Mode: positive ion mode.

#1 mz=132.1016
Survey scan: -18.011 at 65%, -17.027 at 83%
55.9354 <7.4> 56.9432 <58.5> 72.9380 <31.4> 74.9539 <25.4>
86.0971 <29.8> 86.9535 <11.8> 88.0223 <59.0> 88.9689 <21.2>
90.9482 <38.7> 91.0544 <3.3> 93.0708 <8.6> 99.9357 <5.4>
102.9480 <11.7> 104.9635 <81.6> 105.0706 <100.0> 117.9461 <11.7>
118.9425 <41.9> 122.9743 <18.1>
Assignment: Ion formula C6H14NO2+; adduct and structure open. Much of the strong signal is not assigned to this ion. It comes off at 7.4 min. Collision energy 30.

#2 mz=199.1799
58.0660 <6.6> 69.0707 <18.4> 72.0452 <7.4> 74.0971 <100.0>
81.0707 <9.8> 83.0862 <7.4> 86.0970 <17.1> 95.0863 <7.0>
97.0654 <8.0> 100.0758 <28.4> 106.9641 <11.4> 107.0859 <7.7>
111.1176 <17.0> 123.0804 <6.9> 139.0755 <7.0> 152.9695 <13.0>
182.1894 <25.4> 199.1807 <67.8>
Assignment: Ion formula probably C11H23N2O+. (p = 0.59). It comes off at 7.3 min. Collision energy 30.
Chance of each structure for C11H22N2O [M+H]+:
- 1,1-diethyl-3-(1-methylcyclopentyl)urea, CCN(CC)C(=O)NC1(C)CCCC1 (0.05)
- 2-(aminomethyl)-3-cyclopropyl-N,N-diethylpropanamide, CCN(CC)C(=O)C(CN)CC1CC1 (0.04)
- 3-cyclohexyl-1,1-diethylurea, CCN(CC)C(=O)NC1CCCCC1 (0.03)
- none of these (0.88)
Assigned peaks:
- 58.0660: C3H8N+
- 69.0707: C5H9+
- 72.0452: C3H6NO+
- 74.0971: C4H12N+
- 81.0707: C6H9+
- 83.0862: C6H11+
- 86.0970: C5H12N+
- 95.0863: C7H11+
- 97.0654: C6H9O+
- 100.0758: C5H10NO+ (C6H13N lost)
- 107.0859: C8H11+ (C3H12N2O lost)
- 111.1176: C8H15+ (C3H8N2O lost)
- 199.1807: C11H23N2O+ precursor

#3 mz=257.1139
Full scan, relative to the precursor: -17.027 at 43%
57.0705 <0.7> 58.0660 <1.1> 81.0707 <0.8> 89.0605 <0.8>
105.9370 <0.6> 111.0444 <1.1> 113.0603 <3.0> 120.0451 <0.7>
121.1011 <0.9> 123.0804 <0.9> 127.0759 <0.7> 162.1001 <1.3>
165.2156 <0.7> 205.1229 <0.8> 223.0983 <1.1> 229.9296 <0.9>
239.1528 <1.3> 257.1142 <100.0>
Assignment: Low-mass fragments fit 127.0759 C7H11O2+, 123.0804 C8H11O+, 121.1011 C9H13+, 113.0603 C6H9O2+, 111.0444 C6H7O2+, 89.0605 C4H9O2+, 57.0705 C4H9+. Commonly read as 89.0605 (polyethylene glycol unit), though other structures fit. No formula scored well. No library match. It comes off at 7.3 min. Collision energy 30.

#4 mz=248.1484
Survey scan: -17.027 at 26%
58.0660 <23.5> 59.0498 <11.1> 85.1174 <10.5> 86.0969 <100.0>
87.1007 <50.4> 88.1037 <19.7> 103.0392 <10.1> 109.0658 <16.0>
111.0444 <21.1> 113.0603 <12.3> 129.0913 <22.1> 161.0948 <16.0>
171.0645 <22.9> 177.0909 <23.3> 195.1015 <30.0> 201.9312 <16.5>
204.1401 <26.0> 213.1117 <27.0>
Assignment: Ion formula probably C11H22NO5+. (p = 0.65). It comes off at 7.3 min. Collision energy 30.
Assigned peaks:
- 59.0498: C3H7O+
- 103.0392: C4H7O3+
- 109.0658: C7H9O+
- 111.0444: C6H7O2+
- 113.0603: C6H9O2+
- 129.0913: C7H13O2+
- 177.0909: C11H13O2+ (H9NO3 lost)
- 195.1015: C11H15O3+ (2 H2O + NH3 lost)

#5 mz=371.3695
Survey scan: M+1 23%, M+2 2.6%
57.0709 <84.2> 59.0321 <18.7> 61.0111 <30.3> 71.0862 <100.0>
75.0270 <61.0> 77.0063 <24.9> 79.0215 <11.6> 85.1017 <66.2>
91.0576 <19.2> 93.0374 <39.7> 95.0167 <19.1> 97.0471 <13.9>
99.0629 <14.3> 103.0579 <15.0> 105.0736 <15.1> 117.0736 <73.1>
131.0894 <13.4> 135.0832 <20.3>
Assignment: Low-mass fragments fit 85.1017 C6H13+, 71.0862 C5H11+. No formula scored well. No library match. It comes off at 7.3 min. Collision energy 30.

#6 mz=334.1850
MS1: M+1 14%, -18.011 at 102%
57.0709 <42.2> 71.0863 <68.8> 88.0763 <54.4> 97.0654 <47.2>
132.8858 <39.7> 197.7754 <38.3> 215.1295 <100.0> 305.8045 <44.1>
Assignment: Ion formula probably C15H28NO7+. This scan alone may not settle the call. (p = 0.76). It comes off at 7.3 min. Collision energy 30.
Assigned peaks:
- 57.0709: C4H9+
- 71.0863: C5H11+
- 88.0763: C4H10NO+
- 97.0654: C6H9O+
- 215.1295: C11H19O4+

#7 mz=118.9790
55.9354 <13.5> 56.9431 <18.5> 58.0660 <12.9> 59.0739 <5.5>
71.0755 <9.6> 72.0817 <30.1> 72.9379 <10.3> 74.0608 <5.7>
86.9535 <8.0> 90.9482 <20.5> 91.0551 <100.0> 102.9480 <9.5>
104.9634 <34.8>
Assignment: Likely inorganic or metal-containing ion. This scan alone may not settle the call. (p = 0.78). It comes off at 7.3 min. Collision energy 30.

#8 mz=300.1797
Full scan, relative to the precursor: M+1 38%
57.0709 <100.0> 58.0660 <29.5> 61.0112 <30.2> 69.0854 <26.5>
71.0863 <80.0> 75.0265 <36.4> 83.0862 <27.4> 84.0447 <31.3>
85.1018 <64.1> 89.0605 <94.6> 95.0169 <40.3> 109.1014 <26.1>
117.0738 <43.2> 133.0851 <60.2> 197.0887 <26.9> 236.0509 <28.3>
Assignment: Ion formula probably C15H26NO5+. (p = 0.59). It comes off at 7.3 min. Collision energy 30.
Assigned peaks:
- 57.0709: C4H9+
- 58.0660: C3H8N+
- 71.0863: C5H11+
- 83.0862: C6H11+
- 84.0447: C4H6NO+
- 85.1018: C6H13+
- 89.0605: C4H9O2+
- 109.1014: C8H13+

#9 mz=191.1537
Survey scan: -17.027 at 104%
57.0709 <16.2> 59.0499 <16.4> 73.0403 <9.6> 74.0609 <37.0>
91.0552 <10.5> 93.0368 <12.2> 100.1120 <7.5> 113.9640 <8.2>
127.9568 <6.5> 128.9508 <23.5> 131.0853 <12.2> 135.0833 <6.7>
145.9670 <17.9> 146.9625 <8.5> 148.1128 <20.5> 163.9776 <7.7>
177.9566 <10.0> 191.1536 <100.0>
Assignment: Low-mass fragments fit 148.1128 C10H14N+, 100.1120 C6H14N+. No formula scored well. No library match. It comes off at 7.2 min. Collision energy 30.

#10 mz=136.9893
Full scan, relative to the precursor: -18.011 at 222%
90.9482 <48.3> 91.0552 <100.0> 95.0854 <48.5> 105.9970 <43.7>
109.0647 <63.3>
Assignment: Reads as iron adduct ion (FeC2H9O3+). This scan alone may not settle the call. (p = 0.93). It comes off at 7.3 min. Collision energy 30.

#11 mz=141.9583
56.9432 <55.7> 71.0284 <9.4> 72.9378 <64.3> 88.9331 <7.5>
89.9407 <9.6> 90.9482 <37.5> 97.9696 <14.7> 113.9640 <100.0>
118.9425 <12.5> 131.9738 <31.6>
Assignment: Likely inorganic or metal-containing ion. (p = 0.80). It comes off at 7.4 min. Collision energy 30.

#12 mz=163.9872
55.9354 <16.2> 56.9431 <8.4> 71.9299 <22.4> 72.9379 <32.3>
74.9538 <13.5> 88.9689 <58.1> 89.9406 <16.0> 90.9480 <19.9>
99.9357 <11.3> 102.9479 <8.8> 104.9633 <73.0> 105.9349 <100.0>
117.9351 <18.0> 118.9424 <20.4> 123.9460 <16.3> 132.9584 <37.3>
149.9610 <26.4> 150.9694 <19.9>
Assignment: Likely inorganic or metal-containing ion. (p = 0.80). It comes off at 7.4 min. Collision energy 30.

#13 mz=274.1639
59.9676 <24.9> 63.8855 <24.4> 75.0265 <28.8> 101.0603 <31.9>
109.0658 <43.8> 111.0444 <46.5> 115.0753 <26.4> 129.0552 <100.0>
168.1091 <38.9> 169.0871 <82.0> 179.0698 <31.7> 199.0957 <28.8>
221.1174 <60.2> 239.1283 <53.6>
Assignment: Ion formula probably C13H24NO5+. (p = 0.61). It comes off at 7.3 min. Collision energy 30.
Assigned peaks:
- 101.0603: C5H9O2+
- 109.0658: C7H9O+
- 111.0444: C6H7O2+
- 115.0753: C6H11O2+
- 129.0552: C6H9O3+
- 169.0871: C9H13O3+
- 221.1174: C13H17O3+ (2 H2O + NH3 lost)
- 239.1283: C13H19O4+ (H2O + NH3 lost)

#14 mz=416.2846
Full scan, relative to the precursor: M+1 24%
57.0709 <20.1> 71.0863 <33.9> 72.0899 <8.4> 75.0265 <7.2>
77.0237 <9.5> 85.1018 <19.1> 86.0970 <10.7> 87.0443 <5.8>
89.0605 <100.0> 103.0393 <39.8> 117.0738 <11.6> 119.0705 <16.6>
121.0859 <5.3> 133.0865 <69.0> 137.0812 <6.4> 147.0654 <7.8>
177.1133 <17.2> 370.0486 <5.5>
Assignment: Ion C18H42NO9+, likely [M+NH4]+ of C18H38O9; structure open. (p = 0.72). It comes off at 7.4 min. Collision energy 30.
Assigned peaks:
- 57.0709: C4H9+
- 71.0863: C5H11+
- 77.0237: C2H5O3+
- 85.1018: C6H13+
- 87.0443: C4H7O2+
- 89.0605: C4H9O2+
- 103.0393: C4H7O3+
- 119.0705: C5H11O3+
- 121.0859: C5H13O3+
- 133.0865: C6H13O3+
- 137.0812: C5H13O4+
- 147.0654: C6H11O4+
- 177.1133: C8H17O4+

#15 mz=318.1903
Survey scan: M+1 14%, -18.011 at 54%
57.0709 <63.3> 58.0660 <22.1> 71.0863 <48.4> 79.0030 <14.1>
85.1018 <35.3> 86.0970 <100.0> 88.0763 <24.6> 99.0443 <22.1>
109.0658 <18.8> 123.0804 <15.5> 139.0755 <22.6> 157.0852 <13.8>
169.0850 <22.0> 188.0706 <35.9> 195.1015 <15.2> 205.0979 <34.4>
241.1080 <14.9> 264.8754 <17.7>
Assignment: Ion formula probably C15H28NO6+. This scan alone may not settle the call. (p = 0.78). It comes off at 7.4 min. Collision energy 30.
Assigned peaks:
- 57.0709: C4H9+
- 58.0660: C3H8N+
- 71.0863: C5H11+
- 79.0030: CH3O4+
- 85.1018: C6H13+
- 86.0970: C5H12N+
- 88.0763: C4H10NO+
- 99.0443: C5H7O2+
- 109.0658: C7H9O+
- 123.0804: C8H11O+
- 139.0755: C8H11O2+
- 241.1080: C12H17O5+ (C3H11NO lost)

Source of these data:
Sample origin: Homo sapiens
Acquired on: Agilent 6545 QTOF
Preparation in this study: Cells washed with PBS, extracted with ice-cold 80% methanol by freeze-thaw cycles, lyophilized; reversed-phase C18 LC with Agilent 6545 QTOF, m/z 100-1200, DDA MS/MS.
Strain: MDA-MB-231
Extract: 80% methanol
Genotype: control (empty vector)
Material: breast cancer cells
Run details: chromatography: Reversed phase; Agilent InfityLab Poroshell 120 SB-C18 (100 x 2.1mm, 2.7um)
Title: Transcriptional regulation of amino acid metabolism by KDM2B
